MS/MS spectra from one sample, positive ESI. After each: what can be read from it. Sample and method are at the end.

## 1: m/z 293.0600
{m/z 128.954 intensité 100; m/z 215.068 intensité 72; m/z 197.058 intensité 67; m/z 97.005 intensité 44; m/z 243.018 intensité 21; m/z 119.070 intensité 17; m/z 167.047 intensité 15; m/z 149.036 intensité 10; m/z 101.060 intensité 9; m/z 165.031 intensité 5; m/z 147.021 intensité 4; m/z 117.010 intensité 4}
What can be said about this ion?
Low-mass fragments fit 101.060 C5H9O2+. Eluted at 156 s.

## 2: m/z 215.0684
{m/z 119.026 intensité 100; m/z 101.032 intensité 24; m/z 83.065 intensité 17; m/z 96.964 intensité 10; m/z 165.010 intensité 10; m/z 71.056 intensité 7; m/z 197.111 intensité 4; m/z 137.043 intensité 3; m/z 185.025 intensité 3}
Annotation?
Best ion formula, uncertain: C11H12NaO3+. This scan alone may not settle the call. Much of the strong signal is not assigned to this ion. Eluted at 150 s.

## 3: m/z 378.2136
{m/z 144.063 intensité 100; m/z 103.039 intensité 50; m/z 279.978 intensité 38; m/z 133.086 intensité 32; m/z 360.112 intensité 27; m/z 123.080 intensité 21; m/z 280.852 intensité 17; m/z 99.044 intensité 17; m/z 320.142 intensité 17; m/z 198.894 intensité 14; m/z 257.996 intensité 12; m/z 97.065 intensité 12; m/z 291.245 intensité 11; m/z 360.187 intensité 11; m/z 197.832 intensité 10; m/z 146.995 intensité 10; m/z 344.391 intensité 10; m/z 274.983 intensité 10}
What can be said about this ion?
Best ion formula, uncertain: C17H32NO8+. This scan alone may not settle the call. Eluted at 128 s.

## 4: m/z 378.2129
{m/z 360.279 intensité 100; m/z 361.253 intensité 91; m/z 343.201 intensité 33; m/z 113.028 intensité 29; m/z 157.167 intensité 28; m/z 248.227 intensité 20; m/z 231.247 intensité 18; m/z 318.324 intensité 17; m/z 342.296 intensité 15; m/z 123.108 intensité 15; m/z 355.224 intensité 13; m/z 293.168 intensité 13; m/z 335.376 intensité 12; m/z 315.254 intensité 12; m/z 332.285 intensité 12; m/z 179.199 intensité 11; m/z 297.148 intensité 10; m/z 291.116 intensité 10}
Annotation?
Best ion formula, uncertain: C18H28N5O4+. This scan alone may not settle the call. Much of the strong signal is not assigned to this ion. Eluted at 104 s.

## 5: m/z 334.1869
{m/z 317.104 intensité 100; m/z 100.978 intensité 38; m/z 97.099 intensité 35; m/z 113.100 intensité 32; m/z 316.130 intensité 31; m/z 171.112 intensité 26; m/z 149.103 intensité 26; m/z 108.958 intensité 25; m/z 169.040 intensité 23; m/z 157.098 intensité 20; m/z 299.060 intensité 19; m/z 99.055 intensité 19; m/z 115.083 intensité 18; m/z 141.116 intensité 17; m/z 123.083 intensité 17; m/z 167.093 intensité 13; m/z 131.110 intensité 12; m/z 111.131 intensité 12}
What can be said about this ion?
Best ion formula, uncertain: C15H28NO7+. This scan alone may not settle the call. Much of the strong signal is not assigned to this ion. Eluted at 127 s.

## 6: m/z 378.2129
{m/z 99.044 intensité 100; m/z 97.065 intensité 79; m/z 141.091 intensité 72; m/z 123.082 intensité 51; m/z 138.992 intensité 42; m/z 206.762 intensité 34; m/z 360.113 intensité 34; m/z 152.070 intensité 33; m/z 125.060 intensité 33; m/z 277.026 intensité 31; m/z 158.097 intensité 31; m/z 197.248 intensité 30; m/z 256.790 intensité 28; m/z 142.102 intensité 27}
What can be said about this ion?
Best ion formula, uncertain: C18H28N5O4+. This scan alone may not settle the call. Estimated probability 0.62. Eluted at 103 s.

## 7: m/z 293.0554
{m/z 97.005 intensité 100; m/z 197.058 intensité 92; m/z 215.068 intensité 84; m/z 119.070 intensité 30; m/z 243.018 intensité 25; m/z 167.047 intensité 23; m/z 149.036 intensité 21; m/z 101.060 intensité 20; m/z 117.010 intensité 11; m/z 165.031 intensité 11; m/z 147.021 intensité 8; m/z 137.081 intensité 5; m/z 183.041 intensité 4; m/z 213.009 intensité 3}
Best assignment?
Tentative formulas, best first: C7H19O8P2+ (score 0.40, explains 94%); C12H15NaO5P+ (score 0.10, explains 94%). Low-mass fragments fit 119.070 C5H11O3+, 101.060 C5H9O2+. Eluted at 145 s.

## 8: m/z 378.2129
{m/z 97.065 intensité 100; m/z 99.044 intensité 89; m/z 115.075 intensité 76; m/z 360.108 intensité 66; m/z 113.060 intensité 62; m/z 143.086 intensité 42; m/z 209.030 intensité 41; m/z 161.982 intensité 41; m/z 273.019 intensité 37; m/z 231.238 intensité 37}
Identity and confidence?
Best ion formula, uncertain: C17H32NO8+. Estimated probability 0.51. Eluted at 90 s.

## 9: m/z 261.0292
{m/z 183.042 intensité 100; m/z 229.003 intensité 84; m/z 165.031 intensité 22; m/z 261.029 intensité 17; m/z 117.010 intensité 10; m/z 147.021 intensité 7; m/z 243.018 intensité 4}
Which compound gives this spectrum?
Likely metal adduct ion. Estimated probability 0.72. Eluted at 146 s.

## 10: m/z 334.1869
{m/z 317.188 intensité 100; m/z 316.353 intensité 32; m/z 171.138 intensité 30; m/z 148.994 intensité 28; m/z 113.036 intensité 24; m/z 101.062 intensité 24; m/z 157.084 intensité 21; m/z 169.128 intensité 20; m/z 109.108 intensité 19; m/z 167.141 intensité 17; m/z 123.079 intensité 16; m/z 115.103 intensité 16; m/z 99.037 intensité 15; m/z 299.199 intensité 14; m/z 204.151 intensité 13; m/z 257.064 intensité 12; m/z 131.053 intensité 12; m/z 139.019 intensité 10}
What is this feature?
Best ion formula, uncertain: C15H28NO7+. This scan alone may not settle the call. Much of the strong signal is not assigned to this ion. Eluted at 115 s.

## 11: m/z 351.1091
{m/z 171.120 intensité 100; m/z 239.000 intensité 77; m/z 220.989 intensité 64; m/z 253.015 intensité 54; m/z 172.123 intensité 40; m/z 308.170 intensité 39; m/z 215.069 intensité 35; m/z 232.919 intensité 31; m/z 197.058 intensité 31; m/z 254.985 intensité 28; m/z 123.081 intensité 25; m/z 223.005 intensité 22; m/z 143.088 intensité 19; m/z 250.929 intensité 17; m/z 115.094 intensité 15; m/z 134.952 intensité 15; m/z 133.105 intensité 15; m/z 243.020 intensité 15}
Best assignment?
Low-mass fragments fit 123.081 C8H11O+. Eluted at 132 s.

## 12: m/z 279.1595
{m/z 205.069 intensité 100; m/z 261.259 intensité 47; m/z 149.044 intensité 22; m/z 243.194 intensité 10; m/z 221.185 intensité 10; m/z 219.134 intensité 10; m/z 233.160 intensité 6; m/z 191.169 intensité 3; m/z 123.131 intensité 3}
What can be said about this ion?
Composition C16H23O4+; not identified further. This scan alone may not settle the call. Much of the strong signal is not assigned to this ion. Eluted at 120 s.

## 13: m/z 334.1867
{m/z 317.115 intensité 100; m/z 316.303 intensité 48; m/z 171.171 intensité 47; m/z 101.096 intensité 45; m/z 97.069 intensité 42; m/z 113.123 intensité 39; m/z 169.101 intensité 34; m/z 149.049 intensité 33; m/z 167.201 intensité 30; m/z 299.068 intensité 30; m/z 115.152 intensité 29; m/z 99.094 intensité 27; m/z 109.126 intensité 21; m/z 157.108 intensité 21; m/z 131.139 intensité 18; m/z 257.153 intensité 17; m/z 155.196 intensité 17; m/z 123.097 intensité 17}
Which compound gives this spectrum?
Low-mass fragments fit 157.108 C6H13N4O+, 101.096 C6H13O+. Eluted at 103 s.

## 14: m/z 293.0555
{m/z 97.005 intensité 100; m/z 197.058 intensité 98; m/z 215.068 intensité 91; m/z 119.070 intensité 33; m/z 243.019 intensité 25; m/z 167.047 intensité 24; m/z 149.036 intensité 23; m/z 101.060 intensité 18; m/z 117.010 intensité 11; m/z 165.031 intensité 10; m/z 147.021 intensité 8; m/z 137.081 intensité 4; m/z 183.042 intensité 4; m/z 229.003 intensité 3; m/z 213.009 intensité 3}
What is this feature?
Tentative formulas, best first: C7H19O8P2+ (score 0.24, explains 100%); C12H15NaO5P+ (score 0.10, explains 100%). Low-mass fragments fit 119.070 C5H11O3+, 101.060 C5H9O2+. Eluted at 136 s.

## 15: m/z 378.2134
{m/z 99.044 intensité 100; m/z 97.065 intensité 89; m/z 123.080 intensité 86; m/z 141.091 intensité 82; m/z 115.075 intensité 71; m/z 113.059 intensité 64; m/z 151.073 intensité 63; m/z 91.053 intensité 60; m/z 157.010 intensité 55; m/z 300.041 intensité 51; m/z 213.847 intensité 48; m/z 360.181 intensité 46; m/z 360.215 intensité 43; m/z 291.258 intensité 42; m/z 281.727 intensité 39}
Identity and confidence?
Best ion formula, uncertain: C17H32NO8+. This scan alone may not settle the call. Estimated probability 0.70. Eluted at 115 s.

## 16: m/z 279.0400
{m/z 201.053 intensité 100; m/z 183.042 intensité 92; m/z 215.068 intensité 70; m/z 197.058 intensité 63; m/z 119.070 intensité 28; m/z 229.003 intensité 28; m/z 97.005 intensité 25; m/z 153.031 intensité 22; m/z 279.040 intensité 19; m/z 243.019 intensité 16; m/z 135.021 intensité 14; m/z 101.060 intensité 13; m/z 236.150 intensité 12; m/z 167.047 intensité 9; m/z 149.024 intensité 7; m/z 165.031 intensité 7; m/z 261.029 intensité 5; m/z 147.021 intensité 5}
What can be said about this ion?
Losses from the precursor: 2 H2O to 243.019. Low-mass fragments fit 119.070 C5H11O3+. Eluted at 131 s.

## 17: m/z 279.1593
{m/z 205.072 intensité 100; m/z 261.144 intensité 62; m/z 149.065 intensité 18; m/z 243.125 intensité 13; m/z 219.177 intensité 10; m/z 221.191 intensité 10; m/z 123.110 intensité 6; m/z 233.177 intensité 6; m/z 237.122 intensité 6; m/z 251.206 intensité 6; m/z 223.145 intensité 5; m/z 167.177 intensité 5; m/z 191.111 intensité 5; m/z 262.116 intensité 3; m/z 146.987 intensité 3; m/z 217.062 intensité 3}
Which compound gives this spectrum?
Best ion formula, uncertain: C16H23O4+. Much of the strong signal is not assigned to this ion. Eluted at 83 s.

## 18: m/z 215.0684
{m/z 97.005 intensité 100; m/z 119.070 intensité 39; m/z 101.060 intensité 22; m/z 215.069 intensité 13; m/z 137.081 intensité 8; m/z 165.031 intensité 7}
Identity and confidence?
Best ion formula, uncertain: C6H16O6P+. Class: Organic phosphonic acids and derivatives. Estimated probability 0.68. Eluted at 138 s.

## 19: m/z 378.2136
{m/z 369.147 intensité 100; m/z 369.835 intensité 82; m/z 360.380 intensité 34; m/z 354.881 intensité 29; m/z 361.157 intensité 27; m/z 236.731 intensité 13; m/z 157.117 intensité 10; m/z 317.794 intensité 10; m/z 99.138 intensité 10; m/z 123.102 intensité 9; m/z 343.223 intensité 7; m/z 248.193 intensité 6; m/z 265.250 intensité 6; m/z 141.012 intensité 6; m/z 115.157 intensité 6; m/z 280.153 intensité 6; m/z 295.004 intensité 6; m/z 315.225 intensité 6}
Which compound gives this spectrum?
Best ion formula, uncertain: C17H32NO8+. This scan alone may not settle the call. Much of the strong signal is not assigned to this ion. Eluted at 129 s.

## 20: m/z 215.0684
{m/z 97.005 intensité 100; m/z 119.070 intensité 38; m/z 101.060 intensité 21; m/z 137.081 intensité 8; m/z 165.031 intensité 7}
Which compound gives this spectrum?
Best ion formula, uncertain: C6H16O6P+. Class: Organic phosphonic acids and derivatives. Estimated probability 0.68. Eluted at 150 s.

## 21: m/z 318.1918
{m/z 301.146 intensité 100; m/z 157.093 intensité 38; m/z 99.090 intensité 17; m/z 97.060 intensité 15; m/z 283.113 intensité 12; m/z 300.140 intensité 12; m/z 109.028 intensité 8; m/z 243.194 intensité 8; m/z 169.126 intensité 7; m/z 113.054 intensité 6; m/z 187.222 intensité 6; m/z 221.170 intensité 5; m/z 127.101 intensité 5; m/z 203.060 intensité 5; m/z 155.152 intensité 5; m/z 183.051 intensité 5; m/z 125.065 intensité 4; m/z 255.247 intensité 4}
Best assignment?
Composition C15H28NO6+; not identified further. This scan alone may not settle the call. Much of the strong signal is not assigned to this ion. Eluted at 130 s.

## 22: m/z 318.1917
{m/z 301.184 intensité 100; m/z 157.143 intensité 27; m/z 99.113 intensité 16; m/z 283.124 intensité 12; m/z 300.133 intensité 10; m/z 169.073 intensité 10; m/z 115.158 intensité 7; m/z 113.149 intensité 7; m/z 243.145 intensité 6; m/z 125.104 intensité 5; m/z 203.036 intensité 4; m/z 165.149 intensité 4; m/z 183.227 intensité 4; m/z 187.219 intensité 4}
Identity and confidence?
Composition C15H28NO6+; not identified further. This scan alone may not settle the call. Much of the strong signal is not assigned to this ion. Eluted at 105 s.

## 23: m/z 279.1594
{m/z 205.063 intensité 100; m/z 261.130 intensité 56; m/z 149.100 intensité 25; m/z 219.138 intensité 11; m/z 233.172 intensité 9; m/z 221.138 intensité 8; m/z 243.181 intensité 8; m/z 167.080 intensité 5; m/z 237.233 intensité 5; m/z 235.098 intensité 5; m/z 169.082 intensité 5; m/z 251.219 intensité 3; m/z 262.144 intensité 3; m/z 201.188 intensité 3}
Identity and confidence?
Composition C16H23O4+; not identified further. This scan alone may not settle the call. Much of the strong signal is not assigned to this ion. Eluted at 107 s.

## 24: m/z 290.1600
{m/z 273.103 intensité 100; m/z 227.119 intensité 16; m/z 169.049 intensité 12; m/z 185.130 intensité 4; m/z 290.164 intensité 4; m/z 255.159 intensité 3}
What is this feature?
Composition C13H24NO6+; not identified further. This scan alone may not settle the call. Much of the strong signal is not assigned to this ion. Eluted at 110 s.

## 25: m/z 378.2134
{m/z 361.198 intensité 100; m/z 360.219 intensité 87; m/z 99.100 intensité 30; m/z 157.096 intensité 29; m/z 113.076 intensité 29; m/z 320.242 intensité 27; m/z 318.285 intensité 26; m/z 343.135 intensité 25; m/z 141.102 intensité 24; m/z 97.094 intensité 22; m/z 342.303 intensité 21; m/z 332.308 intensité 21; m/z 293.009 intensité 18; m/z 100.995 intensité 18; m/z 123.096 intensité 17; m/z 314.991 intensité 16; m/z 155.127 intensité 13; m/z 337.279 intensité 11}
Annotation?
Best ion formula, uncertain: C17H32NO8+. This scan alone may not settle the call. Much of the strong signal is not assigned to this ion. Eluted at 116 s.

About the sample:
Instrument: LTQ Velos ETD
Run type: pooled QC
Method: LC-MS/MS lipidomics, positive mode
Project: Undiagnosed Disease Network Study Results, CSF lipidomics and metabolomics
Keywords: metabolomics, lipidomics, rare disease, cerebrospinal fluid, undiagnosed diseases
